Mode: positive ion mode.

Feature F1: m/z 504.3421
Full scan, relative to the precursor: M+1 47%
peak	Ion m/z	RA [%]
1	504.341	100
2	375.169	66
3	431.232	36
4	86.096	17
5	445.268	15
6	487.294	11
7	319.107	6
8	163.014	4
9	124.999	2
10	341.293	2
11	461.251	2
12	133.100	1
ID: Ion formula C26H51NO6P+; adduct and structure open. Another ion of the same compound would help confirm this. Eluted at 195 s. Collision energy 27.

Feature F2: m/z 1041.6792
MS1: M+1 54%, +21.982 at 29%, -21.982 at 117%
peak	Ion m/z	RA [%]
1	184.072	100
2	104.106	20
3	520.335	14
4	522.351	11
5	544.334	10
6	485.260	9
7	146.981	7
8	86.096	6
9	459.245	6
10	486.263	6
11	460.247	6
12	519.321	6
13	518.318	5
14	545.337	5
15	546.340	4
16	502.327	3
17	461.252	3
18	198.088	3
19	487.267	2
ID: Fragments with one fitting formula: 104.106 C5H14NO+, 86.096 C5H12N+. Often a marker: 104.106 (choline); isomers are possible. Eluted at 199 s. Collision energy 27.

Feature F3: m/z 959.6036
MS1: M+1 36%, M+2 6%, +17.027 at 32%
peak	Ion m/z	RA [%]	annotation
1	339.287	100	C21H39O3+
ID: Tentative composition C46H93N2O14P2+. Likely class: Glycerophospholipids. Estimated probability 0.80. Eluted at 200 s. Collision energy 27.

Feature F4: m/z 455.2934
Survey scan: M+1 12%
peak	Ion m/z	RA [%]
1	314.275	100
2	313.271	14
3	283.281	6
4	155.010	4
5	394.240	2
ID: Ion formula C21H45NO7P+; adduct and structure open. The selected precursor is its M+1 isotope peak. Eluted at 200 s. Collision energy 27.

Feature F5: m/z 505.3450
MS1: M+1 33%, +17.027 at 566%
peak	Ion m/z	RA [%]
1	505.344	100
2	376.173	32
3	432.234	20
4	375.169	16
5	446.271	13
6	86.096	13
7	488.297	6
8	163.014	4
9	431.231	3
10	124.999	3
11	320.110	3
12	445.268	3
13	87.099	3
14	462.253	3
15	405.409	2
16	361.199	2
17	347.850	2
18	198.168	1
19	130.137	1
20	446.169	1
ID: Mass differences fit C3H9N to 446.271. Fragments with one fitting formula: 86.096 C5H12N+. Often a marker: 86.096 (leucine or isoleucine immonium); isomers are possible. Eluted at 200 s. Collision energy 27.

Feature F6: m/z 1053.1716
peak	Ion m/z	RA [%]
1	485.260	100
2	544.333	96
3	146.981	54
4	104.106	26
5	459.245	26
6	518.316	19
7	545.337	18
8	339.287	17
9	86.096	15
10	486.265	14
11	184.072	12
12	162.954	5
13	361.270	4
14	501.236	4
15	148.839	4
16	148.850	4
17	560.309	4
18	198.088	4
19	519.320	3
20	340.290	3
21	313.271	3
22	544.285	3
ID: Fragments with one fitting formula: 104.106 C5H14NO+, 86.096 C5H12N+. Often a marker: 104.106 (choline); isomers are possible. The spectrum may be mixed. Eluted at 200 s. Collision energy 27.

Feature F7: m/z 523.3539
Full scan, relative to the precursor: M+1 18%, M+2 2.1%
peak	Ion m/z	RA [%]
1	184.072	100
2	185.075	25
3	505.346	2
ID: Ion formula C26H53NO7P+; adduct and structure open. Likely class: Glycerophospholipids. The selected precursor is its M+1 isotope peak. Estimated probability 0.95. Eluted at 201 s. Collision energy 27.

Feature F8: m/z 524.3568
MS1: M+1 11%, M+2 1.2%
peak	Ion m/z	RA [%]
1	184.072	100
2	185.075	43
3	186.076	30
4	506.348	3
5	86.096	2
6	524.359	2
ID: Tentative composition C26H53NO7P+. The selected precursor is its M+2 isotope peak. Estimated probability 0.72. Eluted at 201 s. Collision energy 27.

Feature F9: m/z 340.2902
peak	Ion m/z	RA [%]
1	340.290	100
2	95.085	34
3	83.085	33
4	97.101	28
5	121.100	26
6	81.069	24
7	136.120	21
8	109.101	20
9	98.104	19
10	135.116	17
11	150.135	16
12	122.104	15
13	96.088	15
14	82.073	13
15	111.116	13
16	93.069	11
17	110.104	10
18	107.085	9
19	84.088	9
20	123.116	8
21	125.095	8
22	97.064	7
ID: Fragments with one fitting formula: 135.116 C10H15+, 123.116 C9H15+, 121.100 C9H13+, 111.116 C8H15+, 109.101 C8H13+, 107.085 C8H11+, 97.101 C7H13+, 95.085 C7H11+, 93.069 C7H9+, 83.085 C6H11+, 81.069 C6H9+. Eluted at 202 s. Collision energy 27.

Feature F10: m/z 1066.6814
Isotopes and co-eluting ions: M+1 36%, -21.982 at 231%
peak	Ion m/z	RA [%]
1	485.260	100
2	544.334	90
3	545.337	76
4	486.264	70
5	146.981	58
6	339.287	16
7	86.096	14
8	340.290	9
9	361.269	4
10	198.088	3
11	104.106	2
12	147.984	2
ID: Ion formula C52H104N2NaO14P2+; adduct and structure open. The selected precursor is its M+1 isotope peak. Estimated probability 0.93. Eluted at 203 s. Collision energy 27.

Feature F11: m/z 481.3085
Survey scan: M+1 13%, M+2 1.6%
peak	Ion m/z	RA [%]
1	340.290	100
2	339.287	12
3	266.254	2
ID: Ion formula C23H47NO7P+; adduct and structure open. The selected precursor is its M+1 isotope peak. Eluted at 205 s. Collision energy 27.

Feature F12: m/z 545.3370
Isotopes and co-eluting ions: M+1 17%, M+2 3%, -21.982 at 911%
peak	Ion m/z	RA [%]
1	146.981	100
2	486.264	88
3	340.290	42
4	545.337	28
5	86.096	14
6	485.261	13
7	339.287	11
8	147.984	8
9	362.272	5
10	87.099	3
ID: Probably LPC 18:1, C26H52NO7P, as [M+Na]+. The selected precursor is its M+1 isotope peak. Estimated probability 0.86. Eluted at 208 s. Collision energy 27.

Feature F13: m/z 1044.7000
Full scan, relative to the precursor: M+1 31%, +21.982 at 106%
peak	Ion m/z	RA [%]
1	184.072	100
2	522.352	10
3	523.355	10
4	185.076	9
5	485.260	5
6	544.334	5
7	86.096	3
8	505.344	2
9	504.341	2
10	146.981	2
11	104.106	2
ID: Ion formula C52H105N2O14P2+; adduct and structure open. The selected precursor is its M+1 isotope peak. Estimated probability 0.91. Eluted at 208 s. Collision energy 27.

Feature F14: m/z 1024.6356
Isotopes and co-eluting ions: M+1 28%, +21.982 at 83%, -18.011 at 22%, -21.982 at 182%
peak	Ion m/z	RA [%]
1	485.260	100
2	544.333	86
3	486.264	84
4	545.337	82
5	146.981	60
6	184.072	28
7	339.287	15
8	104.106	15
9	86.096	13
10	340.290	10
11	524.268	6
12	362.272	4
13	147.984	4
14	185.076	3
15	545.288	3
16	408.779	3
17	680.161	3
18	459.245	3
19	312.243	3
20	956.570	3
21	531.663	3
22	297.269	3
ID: Fragments with one fitting formula: 104.106 C5H14NO+, 86.096 C5H12N+. Eluted at 211 s. Collision energy 27.

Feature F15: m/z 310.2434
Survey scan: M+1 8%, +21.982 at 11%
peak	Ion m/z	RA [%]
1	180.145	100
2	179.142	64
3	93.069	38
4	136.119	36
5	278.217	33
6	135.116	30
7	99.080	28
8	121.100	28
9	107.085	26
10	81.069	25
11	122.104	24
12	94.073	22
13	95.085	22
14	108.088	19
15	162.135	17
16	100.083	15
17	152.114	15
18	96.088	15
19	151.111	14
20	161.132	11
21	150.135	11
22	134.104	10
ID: Tentative composition C19H33O3+. The selected precursor is its M+1 isotope peak. Eluted at 211 s. Collision energy 27.

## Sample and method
Species: Helicoverpa armigera
Mass spectrometer: Thermo Fusion Tribrid Orbitrap
Run details: method: positive mode; material: whole larvae; time: mid response (12-24 h); medium: artificial diet; treatment: artificial diet with rCanPI-7 protease inhibitor; sample source: Mid
Dataset: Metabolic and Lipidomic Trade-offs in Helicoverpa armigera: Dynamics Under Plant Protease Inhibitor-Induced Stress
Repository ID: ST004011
